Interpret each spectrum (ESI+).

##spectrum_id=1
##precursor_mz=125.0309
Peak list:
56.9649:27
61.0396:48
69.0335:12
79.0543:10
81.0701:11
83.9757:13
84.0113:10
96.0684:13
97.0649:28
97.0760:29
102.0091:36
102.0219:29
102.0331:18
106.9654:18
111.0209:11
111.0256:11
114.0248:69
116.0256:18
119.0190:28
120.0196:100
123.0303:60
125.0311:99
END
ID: Low-mass fragments fit 79.0543 C6H7+.

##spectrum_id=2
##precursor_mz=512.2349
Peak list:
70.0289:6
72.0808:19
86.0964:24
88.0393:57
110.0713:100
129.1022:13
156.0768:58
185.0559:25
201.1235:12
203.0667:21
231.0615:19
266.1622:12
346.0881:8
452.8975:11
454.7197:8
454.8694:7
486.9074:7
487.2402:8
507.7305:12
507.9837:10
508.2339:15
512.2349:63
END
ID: Low-mass fragments fit 156.0768 C6H10N3O2+, 129.1022 C6H13N2O+, 110.0713 C5H8N3+, 88.0393 C3H6NO2+, 86.0964 C5H12N+, 72.0808 C4H10N+, 70.0289 C3H4NO+. Commonly read as 110.0713 (histidine immonium), 86.0964 (leucine or isoleucine immonium), though other structures fit.

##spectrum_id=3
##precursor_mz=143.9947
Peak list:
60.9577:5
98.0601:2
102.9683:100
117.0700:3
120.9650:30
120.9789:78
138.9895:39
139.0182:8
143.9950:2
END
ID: Reads as inorganic or metal-containing ion.

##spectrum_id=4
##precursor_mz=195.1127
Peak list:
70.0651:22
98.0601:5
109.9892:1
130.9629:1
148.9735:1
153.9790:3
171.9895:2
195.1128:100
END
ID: [M+H]+ of C10H14N2O2; a weak lead is O=C1C2CCCN2C(=O)C2CCCN12 or something close to it. Likely class: Carboxylic acids and derivatives.
Assigned peaks: 195.1128 = precursor; 98.0601 = C5H8NO+ loss of C5H7NO; 70.0651 = C4H8N+ loss of C6H7NO2
Possible structures for C10H14N2O2 [M+H]+ (probability): 59% O=C1C2CCCN2C(=O)C2CCCN12; 4% C=CCC1NC(=O)C2CCCN2C1=O; 37% other

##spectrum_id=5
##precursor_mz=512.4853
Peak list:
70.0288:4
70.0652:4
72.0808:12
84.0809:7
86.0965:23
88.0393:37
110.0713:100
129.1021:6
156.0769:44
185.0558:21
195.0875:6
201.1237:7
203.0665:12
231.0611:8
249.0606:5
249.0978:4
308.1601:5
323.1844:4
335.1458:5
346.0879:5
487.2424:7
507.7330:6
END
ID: Low-mass fragments fit 156.0769 C6H10N3O2+, 129.1021 C6H13N2O+, 110.0713 C5H8N3+, 88.0393 C3H6NO2+, 86.0965 C5H12N+, 84.0809 C5H10N+, 72.0808 C4H10N+. Commonly read as 110.0713 (histidine immonium), 86.0965 (leucine or isoleucine immonium), though other structures fit.

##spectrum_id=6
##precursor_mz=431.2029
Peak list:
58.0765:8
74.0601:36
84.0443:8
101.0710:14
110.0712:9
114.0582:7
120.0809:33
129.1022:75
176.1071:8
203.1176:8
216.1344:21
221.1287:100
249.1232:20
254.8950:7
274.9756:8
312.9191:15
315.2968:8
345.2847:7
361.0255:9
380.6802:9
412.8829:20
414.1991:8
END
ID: Low-mass fragments fit 129.1022 C6H13N2O+, 120.0809 C8H10N+, 110.0712 C5H8N3+, 101.0710 C4H9N2O+, 84.0443 C4H6NO+, 74.0601 C3H8NO+. Commonly read as 120.0809 (phenylalanine immonium), though other structures fit.

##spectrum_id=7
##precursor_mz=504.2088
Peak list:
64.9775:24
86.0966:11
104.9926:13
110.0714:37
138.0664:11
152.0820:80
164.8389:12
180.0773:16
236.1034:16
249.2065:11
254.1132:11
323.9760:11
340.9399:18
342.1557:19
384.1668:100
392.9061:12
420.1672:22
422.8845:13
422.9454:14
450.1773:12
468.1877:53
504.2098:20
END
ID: Mass differences fit 2 H2O to 468.1877, 3 H2O to 450.1773, C6H10O5 to 342.1557. Low-mass fragments fit 152.0820 C7H10N3O+, 138.0664 C6H8N3O+, 110.0714 C5H8N3+, 86.0966 C5H12N+. Commonly read as 110.0714 (histidine immonium), though other structures fit.

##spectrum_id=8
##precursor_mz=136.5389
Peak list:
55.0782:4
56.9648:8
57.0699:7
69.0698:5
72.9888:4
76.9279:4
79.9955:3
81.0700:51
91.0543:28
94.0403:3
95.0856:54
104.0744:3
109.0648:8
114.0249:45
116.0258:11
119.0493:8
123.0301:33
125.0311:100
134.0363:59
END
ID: Not annotated.

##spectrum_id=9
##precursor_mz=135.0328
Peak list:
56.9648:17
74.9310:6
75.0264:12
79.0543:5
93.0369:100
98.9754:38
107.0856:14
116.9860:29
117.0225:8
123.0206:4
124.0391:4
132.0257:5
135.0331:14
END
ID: Reads as calcium adduct ion (CaC3H11O3+).

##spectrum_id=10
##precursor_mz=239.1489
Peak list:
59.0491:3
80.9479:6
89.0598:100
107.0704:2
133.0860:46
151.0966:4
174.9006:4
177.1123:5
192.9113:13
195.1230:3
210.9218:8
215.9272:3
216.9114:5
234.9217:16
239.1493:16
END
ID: Likely pentaethylene glycol, OCCOCCOCCOCCOCCO (C10H22O6, [M+H]+).
Assigned peaks: 239.1493 = precursor; 177.1123 = C8H17O4+ from *CCOCCOCCOCCO; 151.0966 = C6H15O4+ from *OCCOCCOCCO; 133.0860 = C6H13O3+ from *CCOCCOCCO; 89.0598 = C4H9O2+ from *CCOCCO
Possible structures for C10H22O6 [M+H]+ (probability): 86% pentaethylene glycol, OCCOCCOCCOCCOCCO; 14% other

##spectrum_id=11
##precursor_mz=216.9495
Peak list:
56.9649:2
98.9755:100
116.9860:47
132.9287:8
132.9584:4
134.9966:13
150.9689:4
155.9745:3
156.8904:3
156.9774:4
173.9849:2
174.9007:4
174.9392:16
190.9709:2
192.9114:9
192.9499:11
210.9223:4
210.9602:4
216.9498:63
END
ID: Reads as inorganic or metal-containing ion.

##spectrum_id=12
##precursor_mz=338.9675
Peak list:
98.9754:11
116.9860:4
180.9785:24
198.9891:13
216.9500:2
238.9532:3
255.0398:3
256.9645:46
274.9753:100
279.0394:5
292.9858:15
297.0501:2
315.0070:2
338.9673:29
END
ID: Reads as inorganic or metal-containing ion.

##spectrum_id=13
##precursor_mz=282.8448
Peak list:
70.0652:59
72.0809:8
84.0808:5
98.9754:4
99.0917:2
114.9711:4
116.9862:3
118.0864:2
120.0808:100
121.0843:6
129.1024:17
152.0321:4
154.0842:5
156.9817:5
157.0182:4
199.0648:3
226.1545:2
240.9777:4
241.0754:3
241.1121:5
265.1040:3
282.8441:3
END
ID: Low-mass fragments fit 72.0809 C4H10N+, 70.0652 C4H8N+. Commonly read as 70.0652 (proline immonium), though other structures fit.

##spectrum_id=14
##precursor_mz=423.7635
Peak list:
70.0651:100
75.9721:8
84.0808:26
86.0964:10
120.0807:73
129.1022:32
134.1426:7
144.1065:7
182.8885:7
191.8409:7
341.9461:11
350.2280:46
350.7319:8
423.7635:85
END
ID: Low-mass fragments fit 129.1022 C6H13N2O+, 120.0807 C8H10N+, 86.0964 C5H12N+, 84.0808 C5H10N+, 70.0651 C4H8N+. Commonly read as 120.0807 (phenylalanine immonium), 84.0808 (lysine or pipecolate immonium), 70.0651 (proline immonium), though other structures fit.

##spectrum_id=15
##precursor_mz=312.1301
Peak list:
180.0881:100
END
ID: C12H18N5O5+; most likely C12H17N5O5 as [M+H]+. No structure assigned.
Assigned peaks: 180.0881 = C7H10N5O+ loss of C5H8O4
Possible structures for C12H17N5O5 [M+H]+ (probability): 30% N2,N2-Dimethylguanosine, CN(C)c1nc2c(ncn2C2OC(CO)C(O)C2O)c(=O)[nH]1; 4% OCCNc1ncnc2c1ncn2C1OC(CO)C(O)C1O; 66% other

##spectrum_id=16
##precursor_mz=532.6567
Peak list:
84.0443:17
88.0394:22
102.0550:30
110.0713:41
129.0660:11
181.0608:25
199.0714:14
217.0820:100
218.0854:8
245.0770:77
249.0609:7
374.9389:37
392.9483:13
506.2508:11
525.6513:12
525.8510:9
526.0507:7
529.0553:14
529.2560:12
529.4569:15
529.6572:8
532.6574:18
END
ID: Low-mass fragments fit 129.0660 C5H9N2O2+, 110.0713 C5H8N3+, 102.0550 C4H8NO2+, 88.0394 C3H6NO2+, 84.0443 C4H6NO+. Commonly read as 110.0713 (histidine immonium), 84.0443 (glutamate or glutamine fragment), though other structures fit.

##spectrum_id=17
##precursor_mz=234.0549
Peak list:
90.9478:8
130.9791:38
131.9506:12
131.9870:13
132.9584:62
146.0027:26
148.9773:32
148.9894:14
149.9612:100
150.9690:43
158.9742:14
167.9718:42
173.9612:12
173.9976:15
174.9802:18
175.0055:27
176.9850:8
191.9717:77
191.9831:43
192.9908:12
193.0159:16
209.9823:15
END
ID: Reads as iron adduct ion (FeC8H18O4+).

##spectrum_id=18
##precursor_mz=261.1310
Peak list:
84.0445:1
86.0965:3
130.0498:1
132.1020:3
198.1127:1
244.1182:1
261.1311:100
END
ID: Low-mass fragments fit 132.1020 C6H14NO2+, 86.0965 C5H12N+, 84.0445 C4H6NO+. Commonly read as 86.0965 (leucine or isoleucine immonium), 84.0445 (glutamate or glutamine fragment), though other structures fit.

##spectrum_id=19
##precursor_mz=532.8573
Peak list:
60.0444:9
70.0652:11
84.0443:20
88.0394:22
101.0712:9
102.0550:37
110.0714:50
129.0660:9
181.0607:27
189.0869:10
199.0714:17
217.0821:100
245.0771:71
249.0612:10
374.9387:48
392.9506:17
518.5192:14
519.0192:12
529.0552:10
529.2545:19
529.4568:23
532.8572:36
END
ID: Low-mass fragments fit 129.0660 C5H9N2O2+, 110.0714 C5H8N3+, 102.0550 C4H8NO2+, 101.0712 C4H9N2O+, 88.0394 C3H6NO2+, 84.0443 C4H6NO+, 70.0652 C4H8N+, 60.0444 C2H6NO+. Commonly read as 110.0714 (histidine immonium), 84.0443 (glutamate or glutamine fragment), though other structures fit.

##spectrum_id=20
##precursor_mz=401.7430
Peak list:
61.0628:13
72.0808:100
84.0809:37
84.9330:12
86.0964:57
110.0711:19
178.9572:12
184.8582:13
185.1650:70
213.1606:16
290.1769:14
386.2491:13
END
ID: Low-mass fragments fit 110.0711 C5H8N3+, 86.0964 C5H12N+, 84.0809 C5H10N+, 72.0808 C4H10N+. Commonly read as 110.0711 (histidine immonium), 86.0964 (leucine or isoleucine immonium), 84.0809 (lysine or pipecolate immonium), though other structures fit.

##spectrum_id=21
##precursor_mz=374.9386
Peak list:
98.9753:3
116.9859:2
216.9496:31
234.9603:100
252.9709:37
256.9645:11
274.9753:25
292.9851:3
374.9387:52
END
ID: Reads as inorganic or metal-containing ion.

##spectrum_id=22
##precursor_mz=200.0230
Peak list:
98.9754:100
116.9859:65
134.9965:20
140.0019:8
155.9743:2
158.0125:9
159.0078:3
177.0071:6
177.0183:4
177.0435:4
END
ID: Reads as inorganic or metal-containing ion.
